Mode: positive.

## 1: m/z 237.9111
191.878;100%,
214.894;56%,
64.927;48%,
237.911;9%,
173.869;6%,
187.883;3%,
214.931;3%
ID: Reads as inorganic or metal-containing ion. Eluted at 5.1 min.

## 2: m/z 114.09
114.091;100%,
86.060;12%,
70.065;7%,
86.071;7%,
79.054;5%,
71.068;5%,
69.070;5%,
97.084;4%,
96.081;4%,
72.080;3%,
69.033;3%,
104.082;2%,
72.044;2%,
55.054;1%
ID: Small ions: 96.081 C6H10N+, 86.071 C3H8N3+, 86.060 C4H8NO+, 72.080 C4H10N+, 72.044 C3H6NO+, 70.065 C4H8N+, 69.070 C5H9+, 69.033 C4H5O+, 55.054 C4H7+. Eluted at 5.1 min.

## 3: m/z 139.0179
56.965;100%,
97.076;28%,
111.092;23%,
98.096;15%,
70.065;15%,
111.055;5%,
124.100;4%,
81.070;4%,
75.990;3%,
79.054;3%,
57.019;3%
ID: Reads as inorganic or metal-containing ion. Eluted at 5.2 min.

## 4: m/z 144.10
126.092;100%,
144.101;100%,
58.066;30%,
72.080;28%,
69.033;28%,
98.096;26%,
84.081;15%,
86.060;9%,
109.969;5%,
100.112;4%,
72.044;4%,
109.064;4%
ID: Small ions: 98.096 C6H12N+, 86.060 C4H8NO+, 72.080 C4H10N+, 69.033 C4H5O+. Eluted at 5.2 min.

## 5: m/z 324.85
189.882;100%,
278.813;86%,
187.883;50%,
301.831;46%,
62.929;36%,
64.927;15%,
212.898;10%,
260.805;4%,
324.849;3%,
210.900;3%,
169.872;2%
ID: Reads as inorganic or metal-containing ion. Eluted at 5.2 min.

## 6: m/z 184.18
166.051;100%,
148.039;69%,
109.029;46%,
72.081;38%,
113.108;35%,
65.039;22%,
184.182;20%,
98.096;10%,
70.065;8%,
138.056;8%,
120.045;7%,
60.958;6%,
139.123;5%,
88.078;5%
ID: Small ions: 139.123 C8H15N2+, 98.096 C6H12N+, 72.081 C4H10N+, 70.065 C4H8N+. Eluted at 5.2 min.

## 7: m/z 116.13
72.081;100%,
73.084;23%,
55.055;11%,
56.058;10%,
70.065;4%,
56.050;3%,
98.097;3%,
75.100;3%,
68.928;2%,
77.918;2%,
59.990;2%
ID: Small ions: 72.081 C4H10N+. Eluted at 5.2 min.

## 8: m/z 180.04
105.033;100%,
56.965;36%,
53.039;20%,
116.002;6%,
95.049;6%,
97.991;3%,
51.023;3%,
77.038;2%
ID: Small ions: 53.039 C4H5+. Eluted at 5.2 min.

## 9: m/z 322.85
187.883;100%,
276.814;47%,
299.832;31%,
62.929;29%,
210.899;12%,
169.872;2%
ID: Reads as inorganic or metal-containing ion. Eluted at 5.2 min.

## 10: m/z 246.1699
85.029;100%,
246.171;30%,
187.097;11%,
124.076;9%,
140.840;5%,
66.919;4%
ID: Small ions: 85.029 C4H5O2+. Eluted at 5.2 min.

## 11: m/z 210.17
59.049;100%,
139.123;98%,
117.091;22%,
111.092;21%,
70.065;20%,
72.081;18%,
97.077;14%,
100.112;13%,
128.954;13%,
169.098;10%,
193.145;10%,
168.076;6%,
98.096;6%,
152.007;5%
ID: Small ions: 139.123 C8H15N2+, 111.092 C6H11N2+, 97.077 C5H9N2+. Eluted at 5.2 min.

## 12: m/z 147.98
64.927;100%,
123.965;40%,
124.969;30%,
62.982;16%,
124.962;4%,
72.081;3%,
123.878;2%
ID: Reads as inorganic or metal-containing ion. Eluted at 5.2 min.

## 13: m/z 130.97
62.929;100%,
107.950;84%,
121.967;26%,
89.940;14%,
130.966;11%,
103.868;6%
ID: Reads as inorganic or metal-containing ion. Eluted at 5.2 min.

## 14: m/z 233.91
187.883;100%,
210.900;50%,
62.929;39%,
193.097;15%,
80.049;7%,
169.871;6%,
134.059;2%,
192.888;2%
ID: Reads as inorganic or metal-containing ion. A better scan would help confirm this. Eluted at 5.3 min.

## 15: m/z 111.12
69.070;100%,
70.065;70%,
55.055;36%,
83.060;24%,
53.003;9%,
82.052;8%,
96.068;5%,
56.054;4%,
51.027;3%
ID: No annotation. Eluted at 5.3 min.

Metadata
Organism: Homo sapiens
Instrument: Q Exactive
Sample metadata: extract: chloroform/methanol/water (1:3:1); clinical group: resistant hypertension patients; material: urine; method: pHILIC, Q Exactive, positive mode MS/MS; smoking: Smoker
Data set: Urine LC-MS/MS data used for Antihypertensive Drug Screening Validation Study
